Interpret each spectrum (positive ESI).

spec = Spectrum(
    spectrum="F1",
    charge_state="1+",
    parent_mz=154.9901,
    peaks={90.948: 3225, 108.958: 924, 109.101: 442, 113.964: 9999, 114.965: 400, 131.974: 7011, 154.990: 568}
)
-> Likely iron adduct ion: FeC4H7N2O+. (p = 0.92). It comes off at 32 s.

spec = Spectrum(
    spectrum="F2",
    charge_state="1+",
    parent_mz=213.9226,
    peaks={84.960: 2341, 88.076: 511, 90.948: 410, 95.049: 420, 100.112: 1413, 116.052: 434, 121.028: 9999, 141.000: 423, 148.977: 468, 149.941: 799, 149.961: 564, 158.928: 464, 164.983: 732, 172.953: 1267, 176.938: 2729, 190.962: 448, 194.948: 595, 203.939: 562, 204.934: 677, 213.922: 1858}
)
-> Reads as inorganic or metal-containing ion. This scan alone may not settle the call. (p = 0.78). It comes off at 33 s.

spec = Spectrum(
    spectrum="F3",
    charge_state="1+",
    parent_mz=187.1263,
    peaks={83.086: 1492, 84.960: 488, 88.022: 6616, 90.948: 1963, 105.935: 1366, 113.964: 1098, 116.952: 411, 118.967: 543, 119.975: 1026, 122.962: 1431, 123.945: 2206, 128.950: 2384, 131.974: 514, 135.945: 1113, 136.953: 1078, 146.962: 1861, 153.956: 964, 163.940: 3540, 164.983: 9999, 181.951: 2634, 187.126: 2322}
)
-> Best ion formula, uncertain: C9H19N2S+. This spectrum alone may not be enough to confirm it. Some main peaks are unassigned, so the spectrum may be mixed. It comes off at 54 s.

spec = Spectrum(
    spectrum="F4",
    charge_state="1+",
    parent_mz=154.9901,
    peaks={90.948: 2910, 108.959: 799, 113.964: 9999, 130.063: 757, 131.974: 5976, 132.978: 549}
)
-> Reads as inorganic or metal-containing ion. (p = 0.80). It comes off at 68 s.

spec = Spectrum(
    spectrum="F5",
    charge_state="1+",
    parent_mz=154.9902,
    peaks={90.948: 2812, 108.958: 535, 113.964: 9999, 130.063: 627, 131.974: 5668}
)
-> Reads as inorganic or metal-containing ion. (p = 0.80). It comes off at 126 s.

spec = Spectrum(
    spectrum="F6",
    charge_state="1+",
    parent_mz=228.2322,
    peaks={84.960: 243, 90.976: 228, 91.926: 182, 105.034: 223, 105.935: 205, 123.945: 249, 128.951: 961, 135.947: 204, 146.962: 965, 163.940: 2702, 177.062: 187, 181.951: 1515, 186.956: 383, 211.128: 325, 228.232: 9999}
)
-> Reads as inorganic or metal-containing ion. (p = 0.80). It comes off at 251 s.

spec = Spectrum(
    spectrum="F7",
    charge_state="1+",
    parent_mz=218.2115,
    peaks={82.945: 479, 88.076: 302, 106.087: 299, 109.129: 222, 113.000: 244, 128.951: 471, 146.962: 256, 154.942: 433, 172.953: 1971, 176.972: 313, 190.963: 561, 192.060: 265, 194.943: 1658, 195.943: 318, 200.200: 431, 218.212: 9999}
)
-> Best ion formula, uncertain: C12H28NO2+. It comes off at 259 s.

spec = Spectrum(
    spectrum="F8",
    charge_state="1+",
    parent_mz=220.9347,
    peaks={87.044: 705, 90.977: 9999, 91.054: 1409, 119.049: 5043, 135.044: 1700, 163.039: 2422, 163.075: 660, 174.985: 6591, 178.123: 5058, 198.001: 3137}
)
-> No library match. No formula scored well. It comes off at 268 s.

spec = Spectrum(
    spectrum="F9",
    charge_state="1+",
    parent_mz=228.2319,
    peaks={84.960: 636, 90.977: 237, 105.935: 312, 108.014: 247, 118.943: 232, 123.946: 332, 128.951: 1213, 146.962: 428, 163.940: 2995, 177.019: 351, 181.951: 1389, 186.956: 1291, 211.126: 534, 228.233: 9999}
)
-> Reads as inorganic or metal-containing ion. (p = 0.80). It comes off at 279 s.

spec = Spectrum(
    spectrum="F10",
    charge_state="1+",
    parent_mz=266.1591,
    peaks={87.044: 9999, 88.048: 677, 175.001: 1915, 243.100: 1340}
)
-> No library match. Tentative formulas, best first: C11H24NO6+ (34% of fragment height). It comes off at 371 s.

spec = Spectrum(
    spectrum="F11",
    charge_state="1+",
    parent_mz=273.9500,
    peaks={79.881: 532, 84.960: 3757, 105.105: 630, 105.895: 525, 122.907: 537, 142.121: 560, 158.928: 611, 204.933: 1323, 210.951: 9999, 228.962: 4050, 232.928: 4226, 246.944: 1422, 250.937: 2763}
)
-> Reads as inorganic or metal-containing ion. (p = 0.80). It comes off at 441 s.

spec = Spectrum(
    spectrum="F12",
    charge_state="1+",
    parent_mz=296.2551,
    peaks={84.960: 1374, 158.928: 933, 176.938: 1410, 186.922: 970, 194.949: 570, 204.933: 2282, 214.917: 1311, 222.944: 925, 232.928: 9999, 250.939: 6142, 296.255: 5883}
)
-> Reads as inorganic or metal-containing ion. (p = 0.80). It comes off at 486 s.

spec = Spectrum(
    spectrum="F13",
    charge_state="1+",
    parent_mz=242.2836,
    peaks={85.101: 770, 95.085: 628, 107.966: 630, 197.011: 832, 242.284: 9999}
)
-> Ion formula C16H36N+; adduct and structure open. It comes off at 518 s.

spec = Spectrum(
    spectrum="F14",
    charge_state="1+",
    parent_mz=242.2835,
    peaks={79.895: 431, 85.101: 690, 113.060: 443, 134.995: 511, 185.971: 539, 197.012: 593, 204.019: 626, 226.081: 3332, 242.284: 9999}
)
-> Best ion formula, uncertain: C16H36N+. It comes off at 539 s.

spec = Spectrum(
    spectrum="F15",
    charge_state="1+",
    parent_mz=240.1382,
    peaks={91.054: (9999, "C7H7+ (loss of C9H11NO)"), 92.058: 648, 120.081: (1716, "C8H10N+ (loss of C8H8O)"), 181.101: (2519, "C14H13+ (loss of C2H5NO)"), 199.997: 453, 240.139: (3112, "C16H18NO+ precursor")}
)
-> [M+H]+ of C16H17NO; best candidate, uncertain: N,N-dibenzylacetamide, CC(=O)N(Cc1ccccc1)Cc1ccccc1. Class: Benzene and substituted derivatives. (p = 0.58). It comes off at 544 s.
Structure candidates for C16H17NO [M+H]+, most likely first: 58% N,N-dibenzylacetamide, CC(=O)N(Cc1ccccc1)Cc1ccccc1; 42% other

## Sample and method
MS platform: Q Exactive
Study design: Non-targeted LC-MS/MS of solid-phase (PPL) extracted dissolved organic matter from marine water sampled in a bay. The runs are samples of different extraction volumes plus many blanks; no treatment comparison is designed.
Run type: blank
Method: positive mode
Title: Marine DOM Hawaii K-Bay Survey
